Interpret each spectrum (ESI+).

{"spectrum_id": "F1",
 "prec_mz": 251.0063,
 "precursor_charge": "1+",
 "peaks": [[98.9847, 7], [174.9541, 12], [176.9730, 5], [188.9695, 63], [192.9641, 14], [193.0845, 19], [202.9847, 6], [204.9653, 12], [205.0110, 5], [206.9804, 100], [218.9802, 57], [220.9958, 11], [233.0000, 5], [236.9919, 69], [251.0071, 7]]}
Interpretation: Likely inorganic or metal-containing ion. RT 7.6 min. Energy setting: 32.

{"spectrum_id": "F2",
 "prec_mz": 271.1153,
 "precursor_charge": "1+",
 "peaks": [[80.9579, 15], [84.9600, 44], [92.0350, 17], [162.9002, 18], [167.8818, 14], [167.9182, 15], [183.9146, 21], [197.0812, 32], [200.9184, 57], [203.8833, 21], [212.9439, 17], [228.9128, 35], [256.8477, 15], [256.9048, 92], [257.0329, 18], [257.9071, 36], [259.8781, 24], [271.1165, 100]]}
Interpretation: Ion formula probably C11H20NaO6+. Another ion of the same compound would help confirm this. Some main peaks are unassigned, so the spectrum may be mixed. RT 7.6 min. Energy setting: 32.

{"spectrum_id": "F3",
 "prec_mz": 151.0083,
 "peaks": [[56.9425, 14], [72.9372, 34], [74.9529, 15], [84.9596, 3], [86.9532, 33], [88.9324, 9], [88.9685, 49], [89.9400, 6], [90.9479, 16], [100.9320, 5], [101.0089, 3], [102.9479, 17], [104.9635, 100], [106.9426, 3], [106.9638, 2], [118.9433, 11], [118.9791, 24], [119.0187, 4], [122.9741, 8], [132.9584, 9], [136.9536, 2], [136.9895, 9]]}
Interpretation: Likely inorganic or metal-containing ion. RT 7.6 min. Energy setting: 32.

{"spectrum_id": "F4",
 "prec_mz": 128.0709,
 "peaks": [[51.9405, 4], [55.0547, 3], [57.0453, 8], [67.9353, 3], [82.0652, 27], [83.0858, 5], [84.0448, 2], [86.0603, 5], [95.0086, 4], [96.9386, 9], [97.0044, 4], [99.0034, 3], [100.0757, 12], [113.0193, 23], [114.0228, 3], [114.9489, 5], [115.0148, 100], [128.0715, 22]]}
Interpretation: Ion formula C6H10NO2+; adduct and structure open. This scan alone may not settle the call. Some main peaks are unassigned, so the spectrum may be mixed. The spectrum may be mixed. RT 7.6 min. Energy setting: 32.

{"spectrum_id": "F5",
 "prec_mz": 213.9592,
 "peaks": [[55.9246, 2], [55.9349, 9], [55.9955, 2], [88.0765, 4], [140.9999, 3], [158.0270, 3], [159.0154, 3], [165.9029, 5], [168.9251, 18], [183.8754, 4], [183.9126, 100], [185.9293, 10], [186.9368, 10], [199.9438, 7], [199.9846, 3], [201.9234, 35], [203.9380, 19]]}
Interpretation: Likely inorganic or metal-containing ion. RT 7.6 min. Energy setting: 32.

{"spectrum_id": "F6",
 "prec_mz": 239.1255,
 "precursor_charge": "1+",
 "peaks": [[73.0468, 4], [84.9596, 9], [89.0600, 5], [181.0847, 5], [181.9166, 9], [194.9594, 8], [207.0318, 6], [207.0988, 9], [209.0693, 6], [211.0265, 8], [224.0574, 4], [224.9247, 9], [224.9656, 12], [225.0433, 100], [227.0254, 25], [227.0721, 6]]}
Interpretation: Likely siloxane background ion. The spectrum may be mixed. RT 7.6 min. Energy setting: 32.

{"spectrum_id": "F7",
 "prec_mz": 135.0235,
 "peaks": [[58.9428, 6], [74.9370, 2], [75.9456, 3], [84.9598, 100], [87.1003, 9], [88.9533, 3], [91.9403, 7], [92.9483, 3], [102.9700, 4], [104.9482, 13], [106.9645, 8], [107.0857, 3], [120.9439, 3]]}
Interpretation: Likely inorganic or metal-containing ion. The spectrum may be mixed. RT 7.6 min. Energy setting: 32.

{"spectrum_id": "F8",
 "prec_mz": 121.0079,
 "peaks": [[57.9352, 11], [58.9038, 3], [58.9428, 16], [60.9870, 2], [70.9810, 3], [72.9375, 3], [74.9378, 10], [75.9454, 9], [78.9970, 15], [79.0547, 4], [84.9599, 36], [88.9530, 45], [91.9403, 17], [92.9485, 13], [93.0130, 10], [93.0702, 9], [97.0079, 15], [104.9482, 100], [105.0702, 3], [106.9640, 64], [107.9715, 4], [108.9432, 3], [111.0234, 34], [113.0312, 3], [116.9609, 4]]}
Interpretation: Likely inorganic or metal-containing ion. The spectrum may be mixed. RT 7.6 min. Energy setting: 32.

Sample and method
Species: Homo sapiens
Instrument: Thermo Q Exactive HF-X Orbitrap
Study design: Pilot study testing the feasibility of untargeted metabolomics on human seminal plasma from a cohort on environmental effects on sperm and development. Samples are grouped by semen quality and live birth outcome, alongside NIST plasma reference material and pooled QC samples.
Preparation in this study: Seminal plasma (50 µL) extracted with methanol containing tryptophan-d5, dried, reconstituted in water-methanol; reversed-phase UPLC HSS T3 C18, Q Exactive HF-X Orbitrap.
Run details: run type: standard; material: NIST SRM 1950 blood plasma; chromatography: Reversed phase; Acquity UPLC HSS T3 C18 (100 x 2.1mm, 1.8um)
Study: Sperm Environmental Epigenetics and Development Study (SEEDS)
